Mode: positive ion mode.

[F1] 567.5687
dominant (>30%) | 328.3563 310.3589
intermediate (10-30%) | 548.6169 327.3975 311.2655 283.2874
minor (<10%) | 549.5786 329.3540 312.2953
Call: [M+H]+ of C36H72N2O2; a weak lead is N-[2-(hexadecanoylamino)ethyl]octadecanamide, CCCCCCCCCCCCCCCCCC(=O)NCCNC(=O)CCCCCCCCCCCCCCC or something close to it. The selected precursor is its M+2 isotope peak. Elutes at 60.4 min.

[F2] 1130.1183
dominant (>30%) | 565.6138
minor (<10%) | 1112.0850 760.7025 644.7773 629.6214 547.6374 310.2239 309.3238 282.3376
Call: Ion formula probably C72H145N4O4+. Another ion of the same compound would help confirm this. Much of the strong signal is not assigned to this ion. Elutes at 60.4 min.

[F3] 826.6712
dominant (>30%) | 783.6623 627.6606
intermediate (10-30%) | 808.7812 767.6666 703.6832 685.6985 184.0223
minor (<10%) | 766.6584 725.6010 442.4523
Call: Ion formula probably C48H92NO9+. A better scan would help confirm this. Elutes at 60.4 min.

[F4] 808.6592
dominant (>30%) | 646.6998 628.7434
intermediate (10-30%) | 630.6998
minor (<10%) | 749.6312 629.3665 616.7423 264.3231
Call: Ion formula C48H90NO8+; adduct and structure open. A better scan would help confirm this. Much of the strong signal is not assigned to this ion. Elutes at 60.5 min.

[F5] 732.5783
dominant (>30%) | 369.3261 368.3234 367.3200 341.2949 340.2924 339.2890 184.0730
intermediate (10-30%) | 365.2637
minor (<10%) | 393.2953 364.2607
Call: No formula scored well. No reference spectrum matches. Elutes at 60.5 min.

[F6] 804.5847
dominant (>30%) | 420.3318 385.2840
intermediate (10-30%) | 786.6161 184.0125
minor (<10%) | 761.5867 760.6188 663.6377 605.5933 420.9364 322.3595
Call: Ion formula C47H83NO7P+; adduct and structure open. A better scan would help confirm this. Elutes at 60.5 min.

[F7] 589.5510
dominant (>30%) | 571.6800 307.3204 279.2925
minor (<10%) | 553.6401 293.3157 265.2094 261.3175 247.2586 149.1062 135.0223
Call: Ion formula C39H73O3+; adduct and structure open. A better scan would help confirm this. Elutes at 60.6 min.

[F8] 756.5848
dominant (>30%) | 390.3561 [C22H48NO4+]
intermediate (10-30%) | 738.6793 418.3666 [C27H48NO2+] 367.3971
minor (<10%) | 615.6538 339.3795
Call: Ion formula C43H83NO7P+; adduct and structure open. Class: Glycerophospholipids. A better scan would help confirm this. Elutes at 60.6 min.

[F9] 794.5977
dominant (>30%) | 307.2987 [C21H39O+] 184.0728 146.9815 [C2H5NaO4P+]
intermediate (10-30%) | 735.5284 [C41H77NaO7P+ (C3H9N lost)]
minor (<10%) | 135.1165 [C10H15+] 121.1008 [C9H13+] 109.1008 [C8H13+] 97.1007 [C7H13+] 97.0643 [C6H9O+] 95.0850 [C7H11+]
Call: Tentatively the lipid PC O-36:2 (C44H86NO7P, [M+Na]+). Elutes at 60.6 min.

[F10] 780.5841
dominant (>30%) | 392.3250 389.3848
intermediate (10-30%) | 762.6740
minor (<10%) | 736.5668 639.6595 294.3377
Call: Ion formula probably C45H83NO7P+. Elutes at 60.7 min.

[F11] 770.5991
dominant (>30%) | 711.5277 [C39H77NaO7P+ (C3H9N lost)] 565.5538 [C37H73O3+] 184.0728 146.9815 [C2H5NaO4P+]
intermediate (10-30%) | 587.5355
minor (<10%) | 770.6008 [C42H86NNaO7P+ precursor] 712.5316 566.5579 239.2362 124.9994
Call: Ion formula probably C42H86NNaO7P+. Class: Glycerophospholipids. Elutes at 60.8 min.

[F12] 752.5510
dominant (>30%) | 709.5120 [C39H75NaO7P+ (C2H5N lost)] 611.5357 [C39H72NaO3+ (C2H8NO4P lost)] 589.5537 441.2365 [C21H39NaO6P+] 307.2988 [C21H39O+] 164.0079 [C2H8NNaO4P+] 120.9657
intermediate (10-30%) | 184.0728 135.1165 [C10H15+] 95.0850 [C7H11+]
Call: Ion formula probably C41H80NNaO7P+. Another ion of the same compound would help confirm this. Elutes at 60.9 min.

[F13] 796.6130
dominant (>30%) | 737.5441 [C41H79NaO7P+ (C3H9N lost)] 591.5698 184.0730
intermediate (10-30%) | 796.6163 [C44H88NNaO7P+ precursor] 738.5474 613.5516 146.9816 [C2H5NaO4P+]
minor (<10%) | 614.5557 592.5734
Call: Ion formula probably C44H88NNaO7P+. Class: Glycerophospholipids. Elutes at 60.9 min.

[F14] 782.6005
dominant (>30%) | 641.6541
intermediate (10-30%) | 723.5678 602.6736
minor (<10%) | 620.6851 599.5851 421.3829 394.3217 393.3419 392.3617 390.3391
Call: Ion formula probably C45H85NO7P+. Much of the strong signal is not assigned to this ion. Elutes at 60.9 min.

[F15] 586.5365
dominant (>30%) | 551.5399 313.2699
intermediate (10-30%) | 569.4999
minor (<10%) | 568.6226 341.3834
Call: Ion formula C35H72NO5+; adduct and structure open. A better scan would help confirm this. Much of the strong signal is not assigned to this ion. Elutes at 61.1 min.

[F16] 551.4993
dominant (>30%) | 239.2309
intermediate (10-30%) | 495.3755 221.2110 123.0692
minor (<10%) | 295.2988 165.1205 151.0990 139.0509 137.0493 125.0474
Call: Ion formula probably C35H67O4+. A better scan would help confirm this. Elutes at 61.1 min.

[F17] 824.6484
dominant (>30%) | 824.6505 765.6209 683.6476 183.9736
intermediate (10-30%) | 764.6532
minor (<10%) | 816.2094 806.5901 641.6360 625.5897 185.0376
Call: Ion formula C48H91NO7P+; adduct and structure open. A better scan would help confirm this. Elutes at 61.1 min.

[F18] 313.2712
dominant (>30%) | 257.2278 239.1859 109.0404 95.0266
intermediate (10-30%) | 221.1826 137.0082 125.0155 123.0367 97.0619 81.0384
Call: Ion formula probably C19H37O3+. A better scan would help confirm this. Much of the strong signal is not assigned to this ion. Elutes at 61.1 min.

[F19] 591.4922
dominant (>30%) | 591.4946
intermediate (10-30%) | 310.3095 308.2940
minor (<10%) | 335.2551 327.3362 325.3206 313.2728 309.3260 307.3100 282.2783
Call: Ion formula probably C35H68NaO5+. Elutes at 61.1 min.

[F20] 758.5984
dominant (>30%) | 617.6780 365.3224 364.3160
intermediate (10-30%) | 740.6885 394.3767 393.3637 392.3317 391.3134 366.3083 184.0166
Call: Ion formula probably C43H85NO7P+. A better scan would help confirm this. Elutes at 61.2 min.

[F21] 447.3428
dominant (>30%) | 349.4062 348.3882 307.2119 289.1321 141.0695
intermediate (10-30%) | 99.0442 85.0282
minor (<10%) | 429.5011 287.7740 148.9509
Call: Ion formula probably C28H47O4+. A better scan would help confirm this. Elutes at 61.2 min.

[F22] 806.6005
dominant (>30%) | 446.3542 420.3433
intermediate (10-30%) | 788.6535 665.5930 387.3197 361.2757 [C26H35N+•]
minor (<10%) | 392.3088
Call: Ion formula C47H85NO7P+; adduct and structure open. Class: Glycerophospholipids. A better scan would help confirm this. Elutes at 61.3 min.

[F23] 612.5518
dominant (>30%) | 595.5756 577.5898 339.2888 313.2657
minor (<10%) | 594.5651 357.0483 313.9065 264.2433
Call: Ion formula probably C37H74NO5+. Much of the strong signal is not assigned to this ion. Elutes at 61.3 min.

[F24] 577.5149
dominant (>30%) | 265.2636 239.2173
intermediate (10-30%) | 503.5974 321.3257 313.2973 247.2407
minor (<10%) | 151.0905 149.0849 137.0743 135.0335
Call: Ion formula C37H69O4+; adduct and structure open. A better scan would help confirm this. Elutes at 61.3 min.

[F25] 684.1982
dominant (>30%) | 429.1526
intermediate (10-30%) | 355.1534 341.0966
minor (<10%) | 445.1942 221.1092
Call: Likely siloxane background ion. A better scan would help confirm this. Elutes at 61.3 min.

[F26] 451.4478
dominant (>30%) | 451.4495 [C30H59O2+ precursor] 397.4028 [C26H53O2+ (C4H6 lost)]
intermediate (10-30%) | 398.4066 95.0850 [C7H11+]
minor (<10%) | 139.1115 [C9H15O+] 137.1322 [C10H17+] 123.1165 [C9H15+] 111.1164 [C8H15+] 109.1008 [C8H13+] 97.1006 [C7H13+]
Call: Ion formula probably C30H59O2+. Another ion of the same compound would help confirm this. Elutes at 61.3 min.

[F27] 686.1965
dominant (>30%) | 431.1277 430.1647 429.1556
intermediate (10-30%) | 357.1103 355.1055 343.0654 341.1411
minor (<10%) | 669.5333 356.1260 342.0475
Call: Likely siloxane background ion. A better scan would help confirm this. Elutes at 61.3 min.

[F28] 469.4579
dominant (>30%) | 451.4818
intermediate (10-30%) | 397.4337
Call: Ion formula probably C30H61O3+. A better scan would help confirm this. Much of the strong signal is not assigned to this ion. Elutes at 61.4 min.

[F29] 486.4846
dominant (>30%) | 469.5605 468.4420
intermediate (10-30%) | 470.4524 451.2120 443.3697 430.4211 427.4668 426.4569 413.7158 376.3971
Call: Ion formula probably C30H64NO3+. A better scan would help confirm this. Elutes at 61.4 min.

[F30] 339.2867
dominant (>30%) | 339.2884 [C21H39O3+ precursor]
intermediate (10-30%) | 135.1165 [C10H15+] 95.0850 [C7H11+]
minor (<10%) | 265.2518 [C18H33O+ (C3H6O2 lost)] 247.2412 [C18H31+ (C3H8O3 lost)] 149.1321 [C11H17+ (C10H22O3 lost)] 121.1008 [C9H13+] 111.1163 [C8H15+] 109.1007 [C8H13+] 97.1006 [C7H13+]
Call: Likely formula C21H40O4 ([M+H-H2O]+, ion C21H39O3+). Elutes at 61.4 min.

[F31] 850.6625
dominant (>30%) | 184.0728 [C5H15NO4P+]
intermediate (10-30%) | 850.6704 [C50H93NO7P+ precursor]
minor (<10%) | 185.0764 124.9996
Call: Likely formula C50H92NO7P ([M+H]+, ion C50H93NO7P+). Elutes at 61.5 min.

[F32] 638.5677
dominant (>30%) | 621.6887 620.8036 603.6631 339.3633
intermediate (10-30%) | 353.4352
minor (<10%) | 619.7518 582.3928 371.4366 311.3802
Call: Ion formula C39H76NO5+; adduct and structure open. A better scan would help confirm this. Much of the strong signal is not assigned to this ion. Elutes at 61.6 min.

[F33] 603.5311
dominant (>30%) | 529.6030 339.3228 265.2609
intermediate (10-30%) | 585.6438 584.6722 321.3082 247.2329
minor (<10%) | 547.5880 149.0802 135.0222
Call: Ion formula C39H71O4+; adduct and structure open. A better scan would help confirm this. Elutes at 61.7 min.

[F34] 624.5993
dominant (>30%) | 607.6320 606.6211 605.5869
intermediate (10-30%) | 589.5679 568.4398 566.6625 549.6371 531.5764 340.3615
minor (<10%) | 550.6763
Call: Likely inorganic or metal-containing ion. Elutes at 61.7 min.

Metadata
Species: Homo sapiens
Acquired on: LTQ Orbitrap Velos
Method: lipidomics, positive mode
Material: Calu-3 2B4 cells
Time: 3 hours
Treatment: MERS-CoV delta16 mutant infection
Study: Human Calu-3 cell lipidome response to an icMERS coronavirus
